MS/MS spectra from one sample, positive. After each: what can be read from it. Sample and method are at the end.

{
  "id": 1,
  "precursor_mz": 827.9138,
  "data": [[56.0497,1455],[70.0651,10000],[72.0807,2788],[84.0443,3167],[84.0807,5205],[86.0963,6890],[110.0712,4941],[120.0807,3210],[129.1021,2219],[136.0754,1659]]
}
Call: Fragments with one fitting formula: 136.0754 C8H10NO+, 129.1021 C6H13N2O+, 120.0807 C8H10N+, 110.0712 C5H8N3+, 86.0963 C5H12N+, 84.0807 C5H10N+, 84.0443 C4H6NO+, 72.0807 C4H10N+, 70.0651 C4H8N+, 56.0497 C3H6N+. Often a marker: 136.0754 (tyrosine immonium), 120.0807 (phenylalanine immonium), 110.0712 (histidine immonium); isomers are possible. No formula scored well. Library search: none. Retention time: 5.0 min.

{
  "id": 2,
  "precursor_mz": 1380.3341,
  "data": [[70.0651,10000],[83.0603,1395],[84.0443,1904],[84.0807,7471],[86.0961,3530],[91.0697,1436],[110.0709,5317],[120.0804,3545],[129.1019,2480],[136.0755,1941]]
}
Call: Fragments with one fitting formula: 136.0755 C8H10NO+, 129.1019 C6H13N2O+, 120.0804 C8H10N+, 110.0709 C5H8N3+, 86.0961 C5H12N+, 84.0807 C5H10N+, 84.0443 C4H6NO+, 83.0603 C4H7N2+, 70.0651 C4H8N+. Often a marker: 136.0755 (tyrosine immonium), 120.0804 (phenylalanine immonium), 110.0709 (histidine immonium); isomers are possible. No formula scored well. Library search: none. Retention time: 5.0 min.

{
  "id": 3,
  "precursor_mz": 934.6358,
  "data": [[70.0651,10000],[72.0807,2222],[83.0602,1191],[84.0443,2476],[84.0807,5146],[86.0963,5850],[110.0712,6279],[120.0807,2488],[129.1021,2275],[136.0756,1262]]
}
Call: Fragments with one fitting formula: 136.0756 C8H10NO+, 129.1021 C6H13N2O+, 120.0807 C8H10N+, 110.0712 C5H8N3+, 86.0963 C5H12N+, 84.0807 C5H10N+, 84.0443 C4H6NO+, 83.0602 C4H7N2+, 72.0807 C4H10N+, 70.0651 C4H8N+. Often a marker: 120.0807 (phenylalanine immonium), 110.0712 (histidine immonium), 86.0963 (leucine or isoleucine immonium); isomers are possible. No formula scored well. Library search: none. Retention time: 5.0 min.

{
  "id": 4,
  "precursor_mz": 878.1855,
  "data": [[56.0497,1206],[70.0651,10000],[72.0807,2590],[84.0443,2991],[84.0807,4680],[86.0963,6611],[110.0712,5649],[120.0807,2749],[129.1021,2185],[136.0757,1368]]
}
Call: Fragments with one fitting formula: 136.0757 C8H10NO+, 129.1021 C6H13N2O+, 120.0807 C8H10N+, 110.0712 C5H8N3+, 86.0963 C5H12N+, 84.0807 C5H10N+, 84.0443 C4H6NO+, 72.0807 C4H10N+, 70.0651 C4H8N+, 56.0497 C3H6N+. Often a marker: 120.0807 (phenylalanine immonium), 110.0712 (histidine immonium), 86.0963 (leucine or isoleucine immonium); isomers are possible. No formula scored well. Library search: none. Retention time: 5.0 min.

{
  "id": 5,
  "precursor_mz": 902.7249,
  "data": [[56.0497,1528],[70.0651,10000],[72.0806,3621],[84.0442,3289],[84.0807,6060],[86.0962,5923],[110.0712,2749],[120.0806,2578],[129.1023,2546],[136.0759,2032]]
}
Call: Fragments with one fitting formula: 136.0759 C8H10NO+, 129.1023 C6H13N2O+, 120.0806 C8H10N+, 110.0712 C5H8N3+, 86.0962 C5H12N+, 84.0807 C5H10N+, 84.0442 C4H6NO+, 72.0806 C4H10N+, 70.0651 C4H8N+, 56.0497 C3H6N+. Often a marker: 136.0759 (tyrosine immonium), 120.0806 (phenylalanine immonium), 110.0712 (histidine immonium); isomers are possible. No formula scored well. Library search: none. Retention time: 5.0 min.

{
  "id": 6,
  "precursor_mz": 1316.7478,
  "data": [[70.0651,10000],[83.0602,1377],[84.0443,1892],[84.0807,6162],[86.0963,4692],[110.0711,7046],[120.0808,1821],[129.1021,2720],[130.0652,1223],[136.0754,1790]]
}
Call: Fragments with one fitting formula: 136.0754 C8H10NO+, 130.0652 C9H8N+, 129.1021 C6H13N2O+, 120.0808 C8H10N+, 110.0711 C5H8N3+, 86.0963 C5H12N+, 84.0807 C5H10N+, 84.0443 C4H6NO+, 83.0602 C4H7N2+, 70.0651 C4H8N+. Often a marker: 136.0754 (tyrosine immonium), 120.0808 (phenylalanine immonium), 110.0711 (histidine immonium); isomers are possible. No formula scored well. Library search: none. Retention time: 5.0 min.

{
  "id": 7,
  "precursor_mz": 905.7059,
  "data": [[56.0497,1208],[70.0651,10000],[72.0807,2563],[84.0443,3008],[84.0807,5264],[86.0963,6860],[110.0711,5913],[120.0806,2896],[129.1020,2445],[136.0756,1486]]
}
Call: Fragments with one fitting formula: 136.0756 C8H10NO+, 129.1020 C6H13N2O+, 120.0806 C8H10N+, 110.0711 C5H8N3+, 86.0963 C5H12N+, 84.0807 C5H10N+, 84.0443 C4H6NO+, 72.0807 C4H10N+, 70.0651 C4H8N+, 56.0497 C3H6N+. Often a marker: 120.0806 (phenylalanine immonium), 110.0711 (histidine immonium), 86.0963 (leucine or isoleucine immonium); isomers are possible. No formula scored well. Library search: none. Retention time: 5.0 min.

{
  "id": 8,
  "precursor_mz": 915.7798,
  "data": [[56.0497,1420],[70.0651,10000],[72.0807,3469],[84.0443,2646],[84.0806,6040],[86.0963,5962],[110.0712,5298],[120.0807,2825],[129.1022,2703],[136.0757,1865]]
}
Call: Fragments with one fitting formula: 136.0757 C8H10NO+, 129.1022 C6H13N2O+, 120.0807 C8H10N+, 110.0712 C5H8N3+, 86.0963 C5H12N+, 84.0806 C5H10N+, 84.0443 C4H6NO+, 72.0807 C4H10N+, 70.0651 C4H8N+, 56.0497 C3H6N+. Often a marker: 136.0757 (tyrosine immonium), 120.0807 (phenylalanine immonium), 110.0712 (histidine immonium); isomers are possible. No formula scored well. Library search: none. Retention time: 5.0 min.

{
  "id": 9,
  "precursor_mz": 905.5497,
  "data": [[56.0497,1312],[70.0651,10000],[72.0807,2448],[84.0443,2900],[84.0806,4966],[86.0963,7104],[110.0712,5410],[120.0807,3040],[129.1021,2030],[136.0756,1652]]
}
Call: Fragments with one fitting formula: 136.0756 C8H10NO+, 129.1021 C6H13N2O+, 120.0807 C8H10N+, 110.0712 C5H8N3+, 86.0963 C5H12N+, 84.0806 C5H10N+, 84.0443 C4H6NO+, 72.0807 C4H10N+, 70.0651 C4H8N+, 56.0497 C3H6N+. Often a marker: 136.0756 (tyrosine immonium), 120.0807 (phenylalanine immonium), 110.0712 (histidine immonium); isomers are possible. No formula scored well. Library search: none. Retention time: 5.0 min.

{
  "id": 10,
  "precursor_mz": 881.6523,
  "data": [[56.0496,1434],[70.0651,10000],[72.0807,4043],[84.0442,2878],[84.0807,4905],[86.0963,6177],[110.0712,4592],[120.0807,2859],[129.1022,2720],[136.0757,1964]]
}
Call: Fragments with one fitting formula: 136.0757 C8H10NO+, 129.1022 C6H13N2O+, 120.0807 C8H10N+, 110.0712 C5H8N3+, 86.0963 C5H12N+, 84.0807 C5H10N+, 84.0442 C4H6NO+, 72.0807 C4H10N+, 70.0651 C4H8N+, 56.0496 C3H6N+. Often a marker: 136.0757 (tyrosine immonium), 120.0807 (phenylalanine immonium), 110.0712 (histidine immonium); isomers are possible. No formula scored well. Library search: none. Retention time: 4.9 min.

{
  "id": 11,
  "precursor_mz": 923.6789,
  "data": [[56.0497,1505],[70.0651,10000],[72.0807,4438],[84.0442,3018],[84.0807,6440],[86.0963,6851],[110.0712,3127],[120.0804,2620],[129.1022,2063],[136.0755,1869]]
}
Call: Fragments with one fitting formula: 136.0755 C8H10NO+, 129.1022 C6H13N2O+, 120.0804 C8H10N+, 110.0712 C5H8N3+, 86.0963 C5H12N+, 84.0807 C5H10N+, 84.0442 C4H6NO+, 72.0807 C4H10N+, 70.0651 C4H8N+, 56.0497 C3H6N+. Often a marker: 136.0755 (tyrosine immonium), 120.0804 (phenylalanine immonium), 110.0712 (histidine immonium); isomers are possible. No formula scored well. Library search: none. Retention time: 5.0 min.

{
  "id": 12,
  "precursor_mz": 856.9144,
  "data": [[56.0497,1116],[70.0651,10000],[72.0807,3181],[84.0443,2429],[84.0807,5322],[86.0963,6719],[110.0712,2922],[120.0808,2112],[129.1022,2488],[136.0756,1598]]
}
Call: Fragments with one fitting formula: 136.0756 C8H10NO+, 129.1022 C6H13N2O+, 120.0808 C8H10N+, 110.0712 C5H8N3+, 86.0963 C5H12N+, 84.0807 C5H10N+, 84.0443 C4H6NO+, 72.0807 C4H10N+, 70.0651 C4H8N+, 56.0497 C3H6N+. Often a marker: 136.0756 (tyrosine immonium), 120.0808 (phenylalanine immonium), 110.0712 (histidine immonium); isomers are possible. No formula scored well. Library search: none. Retention time: 4.9 min.

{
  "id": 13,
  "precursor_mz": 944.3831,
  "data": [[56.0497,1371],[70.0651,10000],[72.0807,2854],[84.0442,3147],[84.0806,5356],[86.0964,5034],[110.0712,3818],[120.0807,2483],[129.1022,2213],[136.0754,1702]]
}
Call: Fragments with one fitting formula: 136.0754 C8H10NO+, 129.1022 C6H13N2O+, 120.0807 C8H10N+, 110.0712 C5H8N3+, 86.0964 C5H12N+, 84.0806 C5H10N+, 84.0442 C4H6NO+, 72.0807 C4H10N+, 70.0651 C4H8N+, 56.0497 C3H6N+. Often a marker: 136.0754 (tyrosine immonium), 120.0807 (phenylalanine immonium), 110.0712 (histidine immonium); isomers are possible. No formula scored well. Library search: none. Retention time: 5.0 min.

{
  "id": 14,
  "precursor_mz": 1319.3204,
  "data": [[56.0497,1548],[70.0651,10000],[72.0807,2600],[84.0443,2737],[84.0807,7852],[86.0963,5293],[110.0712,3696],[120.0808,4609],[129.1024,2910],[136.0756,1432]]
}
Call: Fragments with one fitting formula: 136.0756 C8H10NO+, 129.1024 C6H13N2O+, 120.0808 C8H10N+, 110.0712 C5H8N3+, 86.0963 C5H12N+, 84.0807 C5H10N+, 84.0443 C4H6NO+, 72.0807 C4H10N+, 70.0651 C4H8N+, 56.0497 C3H6N+. Often a marker: 120.0808 (phenylalanine immonium), 110.0712 (histidine immonium), 86.0963 (leucine or isoleucine immonium); isomers are possible. No formula scored well. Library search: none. Retention time: 4.9 min.

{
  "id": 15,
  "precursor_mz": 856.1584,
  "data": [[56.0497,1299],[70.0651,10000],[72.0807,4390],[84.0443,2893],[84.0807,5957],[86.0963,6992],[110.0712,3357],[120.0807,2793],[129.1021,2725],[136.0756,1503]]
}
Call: Fragments with one fitting formula: 136.0756 C8H10NO+, 129.1021 C6H13N2O+, 120.0807 C8H10N+, 110.0712 C5H8N3+, 86.0963 C5H12N+, 84.0807 C5H10N+, 84.0443 C4H6NO+, 72.0807 C4H10N+, 70.0651 C4H8N+, 56.0497 C3H6N+. Often a marker: 136.0756 (tyrosine immonium), 120.0807 (phenylalanine immonium), 110.0712 (histidine immonium); isomers are possible. No formula scored well. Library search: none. Retention time: 4.9 min.

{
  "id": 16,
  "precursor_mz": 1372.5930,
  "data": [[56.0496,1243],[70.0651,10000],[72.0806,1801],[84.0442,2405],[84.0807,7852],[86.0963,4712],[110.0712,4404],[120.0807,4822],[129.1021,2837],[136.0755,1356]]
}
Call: Fragments with one fitting formula: 136.0755 C8H10NO+, 129.1021 C6H13N2O+, 120.0807 C8H10N+, 110.0712 C5H8N3+, 86.0963 C5H12N+, 84.0807 C5H10N+, 84.0442 C4H6NO+, 72.0806 C4H10N+, 70.0651 C4H8N+, 56.0496 C3H6N+. Often a marker: 120.0807 (phenylalanine immonium), 110.0712 (histidine immonium), 86.0963 (leucine or isoleucine immonium); isomers are possible. No formula scored well. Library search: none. Retention time: 4.9 min.

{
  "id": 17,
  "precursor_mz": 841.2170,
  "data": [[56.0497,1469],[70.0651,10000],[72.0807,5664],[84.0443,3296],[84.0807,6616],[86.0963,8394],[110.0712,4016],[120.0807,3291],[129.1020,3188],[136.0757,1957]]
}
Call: Fragments with one fitting formula: 136.0757 C8H10NO+, 129.1020 C6H13N2O+, 120.0807 C8H10N+, 110.0712 C5H8N3+, 86.0963 C5H12N+, 84.0807 C5H10N+, 84.0443 C4H6NO+, 72.0807 C4H10N+, 70.0651 C4H8N+, 56.0497 C3H6N+. Often a marker: 136.0757 (tyrosine immonium), 120.0807 (phenylalanine immonium), 110.0712 (histidine immonium); isomers are possible. No formula scored well. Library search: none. Retention time: 5.0 min.

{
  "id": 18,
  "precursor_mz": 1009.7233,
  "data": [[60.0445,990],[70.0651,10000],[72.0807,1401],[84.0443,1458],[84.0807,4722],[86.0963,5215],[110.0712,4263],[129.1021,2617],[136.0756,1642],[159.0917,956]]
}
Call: Fragments with one fitting formula: 159.0917 C10H11N2+, 136.0756 C8H10NO+, 129.1021 C6H13N2O+, 110.0712 C5H8N3+, 86.0963 C5H12N+, 84.0807 C5H10N+, 84.0443 C4H6NO+, 72.0807 C4H10N+, 70.0651 C4H8N+, 60.0445 C2H6NO+. Often a marker: 136.0756 (tyrosine immonium), 110.0712 (histidine immonium), 86.0963 (leucine or isoleucine immonium); isomers are possible. No formula scored well. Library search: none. Retention time: 4.9 min.

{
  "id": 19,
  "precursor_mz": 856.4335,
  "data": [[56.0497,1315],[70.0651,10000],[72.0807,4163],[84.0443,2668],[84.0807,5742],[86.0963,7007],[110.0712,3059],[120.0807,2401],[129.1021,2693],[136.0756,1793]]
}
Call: Fragments with one fitting formula: 136.0756 C8H10NO+, 129.1021 C6H13N2O+, 120.0807 C8H10N+, 110.0712 C5H8N3+, 86.0963 C5H12N+, 84.0807 C5H10N+, 84.0443 C4H6NO+, 72.0807 C4H10N+, 70.0651 C4H8N+, 56.0497 C3H6N+. Often a marker: 136.0756 (tyrosine immonium), 120.0807 (phenylalanine immonium), 110.0712 (histidine immonium); isomers are possible. No formula scored well. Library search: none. Retention time: 4.9 min.

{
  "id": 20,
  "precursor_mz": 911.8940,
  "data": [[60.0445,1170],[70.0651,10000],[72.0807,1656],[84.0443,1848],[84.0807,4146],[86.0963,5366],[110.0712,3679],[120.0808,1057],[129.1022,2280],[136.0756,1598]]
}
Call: Fragments with one fitting formula: 136.0756 C8H10NO+, 129.1022 C6H13N2O+, 120.0808 C8H10N+, 110.0712 C5H8N3+, 86.0963 C5H12N+, 84.0807 C5H10N+, 84.0443 C4H6NO+, 72.0807 C4H10N+, 70.0651 C4H8N+, 60.0445 C2H6NO+. Often a marker: 136.0756 (tyrosine immonium), 110.0712 (histidine immonium), 86.0963 (leucine or isoleucine immonium); isomers are possible. No formula scored well. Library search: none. Retention time: 5.0 min.

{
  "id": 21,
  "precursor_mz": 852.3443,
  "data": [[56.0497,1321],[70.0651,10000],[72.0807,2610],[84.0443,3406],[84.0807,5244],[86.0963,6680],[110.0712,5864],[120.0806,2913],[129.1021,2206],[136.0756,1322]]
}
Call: Fragments with one fitting formula: 136.0756 C8H10NO+, 129.1021 C6H13N2O+, 120.0806 C8H10N+, 110.0712 C5H8N3+, 86.0963 C5H12N+, 84.0807 C5H10N+, 84.0443 C4H6NO+, 72.0807 C4H10N+, 70.0651 C4H8N+, 56.0497 C3H6N+. Often a marker: 120.0806 (phenylalanine immonium), 110.0712 (histidine immonium), 86.0963 (leucine or isoleucine immonium); isomers are possible. No formula scored well. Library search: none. Retention time: 5.0 min.

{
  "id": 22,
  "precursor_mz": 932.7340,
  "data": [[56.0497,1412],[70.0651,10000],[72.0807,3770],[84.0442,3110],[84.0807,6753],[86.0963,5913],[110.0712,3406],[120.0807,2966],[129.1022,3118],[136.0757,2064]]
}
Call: Fragments with one fitting formula: 136.0757 C8H10NO+, 129.1022 C6H13N2O+, 120.0807 C8H10N+, 110.0712 C5H8N3+, 86.0963 C5H12N+, 84.0807 C5H10N+, 84.0442 C4H6NO+, 72.0807 C4H10N+, 70.0651 C4H8N+, 56.0497 C3H6N+. Often a marker: 136.0757 (tyrosine immonium), 120.0807 (phenylalanine immonium), 110.0712 (histidine immonium); isomers are possible. No formula scored well. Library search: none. Retention time: 5.0 min.

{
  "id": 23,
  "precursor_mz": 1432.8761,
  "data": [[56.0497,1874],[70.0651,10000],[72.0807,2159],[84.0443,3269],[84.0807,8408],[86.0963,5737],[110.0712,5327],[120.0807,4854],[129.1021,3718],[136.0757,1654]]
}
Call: Fragments with one fitting formula: 136.0757 C8H10NO+, 129.1021 C6H13N2O+, 120.0807 C8H10N+, 110.0712 C5H8N3+, 86.0963 C5H12N+, 84.0807 C5H10N+, 84.0443 C4H6NO+, 72.0807 C4H10N+, 70.0651 C4H8N+, 56.0497 C3H6N+. Often a marker: 136.0757 (tyrosine immonium), 120.0807 (phenylalanine immonium), 110.0712 (histidine immonium); isomers are possible. No formula scored well. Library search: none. Retention time: 4.9 min.

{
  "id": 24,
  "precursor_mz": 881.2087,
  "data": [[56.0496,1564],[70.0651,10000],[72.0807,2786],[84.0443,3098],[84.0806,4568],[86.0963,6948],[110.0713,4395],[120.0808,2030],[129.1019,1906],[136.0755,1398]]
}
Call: Fragments with one fitting formula: 136.0755 C8H10NO+, 129.1019 C6H13N2O+, 120.0808 C8H10N+, 110.0713 C5H8N3+, 86.0963 C5H12N+, 84.0806 C5H10N+, 84.0443 C4H6NO+, 72.0807 C4H10N+, 70.0651 C4H8N+, 56.0496 C3H6N+. Often a marker: 120.0808 (phenylalanine immonium), 110.0713 (histidine immonium), 86.0963 (leucine or isoleucine immonium); isomers are possible. No formula scored well. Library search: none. Retention time: 5.0 min.

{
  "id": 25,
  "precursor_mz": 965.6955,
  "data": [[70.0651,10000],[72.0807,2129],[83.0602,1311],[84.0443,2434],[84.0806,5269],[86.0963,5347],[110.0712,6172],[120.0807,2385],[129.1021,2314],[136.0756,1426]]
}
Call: Fragments with one fitting formula: 136.0756 C8H10NO+, 129.1021 C6H13N2O+, 120.0807 C8H10N+, 110.0712 C5H8N3+, 86.0963 C5H12N+, 84.0806 C5H10N+, 84.0443 C4H6NO+, 83.0602 C4H7N2+, 72.0807 C4H10N+, 70.0651 C4H8N+. Often a marker: 120.0807 (phenylalanine immonium), 110.0712 (histidine immonium), 86.0963 (leucine or isoleucine immonium); isomers are possible. No formula scored well. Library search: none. Retention time: 5.0 min.

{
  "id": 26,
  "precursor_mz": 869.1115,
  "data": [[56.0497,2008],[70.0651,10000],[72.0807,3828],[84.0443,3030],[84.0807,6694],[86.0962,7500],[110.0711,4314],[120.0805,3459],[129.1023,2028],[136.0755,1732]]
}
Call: Fragments with one fitting formula: 136.0755 C8H10NO+, 129.1023 C6H13N2O+, 120.0805 C8H10N+, 110.0711 C5H8N3+, 86.0962 C5H12N+, 84.0807 C5H10N+, 84.0443 C4H6NO+, 72.0807 C4H10N+, 70.0651 C4H8N+, 56.0497 C3H6N+. Often a marker: 136.0755 (tyrosine immonium), 120.0805 (phenylalanine immonium), 110.0711 (histidine immonium); isomers are possible. No formula scored well. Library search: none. Retention time: 5.0 min.

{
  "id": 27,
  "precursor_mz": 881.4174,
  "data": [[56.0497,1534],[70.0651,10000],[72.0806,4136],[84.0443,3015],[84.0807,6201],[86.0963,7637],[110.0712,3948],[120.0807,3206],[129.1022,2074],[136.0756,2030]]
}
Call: Fragments with one fitting formula: 136.0756 C8H10NO+, 129.1022 C6H13N2O+, 120.0807 C8H10N+, 110.0712 C5H8N3+, 86.0963 C5H12N+, 84.0807 C5H10N+, 84.0443 C4H6NO+, 72.0806 C4H10N+, 70.0651 C4H8N+, 56.0497 C3H6N+. Often a marker: 136.0756 (tyrosine immonium), 120.0807 (phenylalanine immonium), 110.0712 (histidine immonium); isomers are possible. No formula scored well. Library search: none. Retention time: 5.0 min.

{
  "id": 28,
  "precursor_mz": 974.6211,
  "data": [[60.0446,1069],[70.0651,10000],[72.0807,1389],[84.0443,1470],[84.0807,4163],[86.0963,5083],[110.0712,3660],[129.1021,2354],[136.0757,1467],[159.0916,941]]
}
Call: Fragments with one fitting formula: 159.0916 C10H11N2+, 136.0757 C8H10NO+, 129.1021 C6H13N2O+, 110.0712 C5H8N3+, 86.0963 C5H12N+, 84.0807 C5H10N+, 84.0443 C4H6NO+, 72.0807 C4H10N+, 70.0651 C4H8N+, 60.0446 C2H6NO+. Often a marker: 110.0712 (histidine immonium), 86.0963 (leucine or isoleucine immonium), 84.0807 (lysine or pipecolate immonium); isomers are possible. No formula scored well. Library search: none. Retention time: 4.9 min.

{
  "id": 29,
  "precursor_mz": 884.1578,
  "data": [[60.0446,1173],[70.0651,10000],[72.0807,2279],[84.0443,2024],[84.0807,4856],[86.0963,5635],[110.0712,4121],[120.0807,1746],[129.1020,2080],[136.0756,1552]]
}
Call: Fragments with one fitting formula: 136.0756 C8H10NO+, 129.1020 C6H13N2O+, 120.0807 C8H10N+, 110.0712 C5H8N3+, 86.0963 C5H12N+, 84.0807 C5H10N+, 84.0443 C4H6NO+, 72.0807 C4H10N+, 70.0651 C4H8N+, 60.0446 C2H6NO+. Often a marker: 136.0756 (tyrosine immonium), 120.0807 (phenylalanine immonium), 110.0712 (histidine immonium); isomers are possible. No formula scored well. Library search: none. Retention time: 5.0 min.

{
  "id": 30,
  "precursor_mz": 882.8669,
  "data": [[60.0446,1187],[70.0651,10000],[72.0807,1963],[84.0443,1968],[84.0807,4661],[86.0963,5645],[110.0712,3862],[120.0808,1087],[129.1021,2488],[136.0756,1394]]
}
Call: Fragments with one fitting formula: 136.0756 C8H10NO+, 129.1021 C6H13N2O+, 120.0808 C8H10N+, 110.0712 C5H8N3+, 86.0963 C5H12N+, 84.0807 C5H10N+, 84.0443 C4H6NO+, 72.0807 C4H10N+, 70.0651 C4H8N+, 60.0446 C2H6NO+. Often a marker: 110.0712 (histidine immonium), 86.0963 (leucine or isoleucine immonium), 84.0807 (lysine or pipecolate immonium); isomers are possible. No formula scored well. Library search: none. Retention time: 4.9 min.

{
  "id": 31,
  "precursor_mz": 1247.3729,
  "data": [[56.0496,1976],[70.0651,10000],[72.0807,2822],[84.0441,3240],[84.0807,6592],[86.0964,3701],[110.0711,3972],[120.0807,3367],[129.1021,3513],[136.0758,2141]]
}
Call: Fragments with one fitting formula: 136.0758 C8H10NO+, 129.1021 C6H13N2O+, 120.0807 C8H10N+, 110.0711 C5H8N3+, 86.0964 C5H12N+, 84.0807 C5H10N+, 84.0441 C4H6NO+, 72.0807 C4H10N+, 70.0651 C4H8N+, 56.0496 C3H6N+. Often a marker: 136.0758 (tyrosine immonium), 120.0807 (phenylalanine immonium), 110.0711 (histidine immonium); isomers are possible. No formula scored well. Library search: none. Retention time: 4.9 min.

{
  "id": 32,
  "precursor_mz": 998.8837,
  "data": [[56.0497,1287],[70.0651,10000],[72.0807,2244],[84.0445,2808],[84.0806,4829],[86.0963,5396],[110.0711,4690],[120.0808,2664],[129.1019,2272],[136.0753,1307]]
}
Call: Fragments with one fitting formula: 136.0753 C8H10NO+, 129.1019 C6H13N2O+, 120.0808 C8H10N+, 110.0711 C5H8N3+, 86.0963 C5H12N+, 84.0806 C5H10N+, 84.0445 C4H6NO+, 72.0807 C4H10N+, 70.0651 C4H8N+, 56.0497 C3H6N+. Often a marker: 120.0808 (phenylalanine immonium), 110.0711 (histidine immonium), 86.0963 (leucine or isoleucine immonium); isomers are possible. No formula scored well. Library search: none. Retention time: 5.0 min.

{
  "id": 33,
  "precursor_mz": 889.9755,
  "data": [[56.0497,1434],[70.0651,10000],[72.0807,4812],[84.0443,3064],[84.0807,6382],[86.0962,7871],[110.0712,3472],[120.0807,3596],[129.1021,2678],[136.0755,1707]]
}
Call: Fragments with one fitting formula: 136.0755 C8H10NO+, 129.1021 C6H13N2O+, 120.0807 C8H10N+, 110.0712 C5H8N3+, 86.0962 C5H12N+, 84.0807 C5H10N+, 84.0443 C4H6NO+, 72.0807 C4H10N+, 70.0651 C4H8N+, 56.0497 C3H6N+. Often a marker: 136.0755 (tyrosine immonium), 120.0807 (phenylalanine immonium), 110.0712 (histidine immonium); isomers are possible. No formula scored well. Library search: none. Retention time: 5.0 min.

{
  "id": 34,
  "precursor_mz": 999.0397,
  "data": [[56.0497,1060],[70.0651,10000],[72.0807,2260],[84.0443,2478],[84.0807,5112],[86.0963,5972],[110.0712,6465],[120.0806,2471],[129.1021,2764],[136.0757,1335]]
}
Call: Fragments with one fitting formula: 136.0757 C8H10NO+, 129.1021 C6H13N2O+, 120.0806 C8H10N+, 110.0712 C5H8N3+, 86.0963 C5H12N+, 84.0807 C5H10N+, 84.0443 C4H6NO+, 72.0807 C4H10N+, 70.0651 C4H8N+, 56.0497 C3H6N+. Often a marker: 120.0806 (phenylalanine immonium), 110.0712 (histidine immonium), 86.0963 (leucine or isoleucine immonium); isomers are possible. No formula scored well. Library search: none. Retention time: 5.0 min.

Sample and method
Sample origin: Mus musculus
MS platform: Q Exactive
Study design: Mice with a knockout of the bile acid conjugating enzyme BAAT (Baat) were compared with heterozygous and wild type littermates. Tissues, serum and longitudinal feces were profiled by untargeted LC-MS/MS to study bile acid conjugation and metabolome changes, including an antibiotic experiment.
Preparation in this study: Tissue and feces homogenized in PBS, extracted with cold 70% methanol, diluted 1:1 with internal standard; C18 UPLC (12 min gradient), Q Exactive positive mode data-dependent MS/MS.
Genotype: Baat knockout
Extract: 70% methanol
Material: cecum
Data set: BAAT knockout mouse metabolome
MassIVE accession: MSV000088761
